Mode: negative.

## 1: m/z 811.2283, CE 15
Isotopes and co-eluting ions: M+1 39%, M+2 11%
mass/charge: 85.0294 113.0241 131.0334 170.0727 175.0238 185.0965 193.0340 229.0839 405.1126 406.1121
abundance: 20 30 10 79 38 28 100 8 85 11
annotation: [C4H5O2-] [C5H5O3-] - - [C6H7O6-] [C13H13O-] [C6H9O7-] - [C27H17O4-] -
Interpretation: Tentative composition C36H43O21-. (p = 0.51). Retention time: 6.6 min.

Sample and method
Acquired on: Waters SYNAPT G2-S
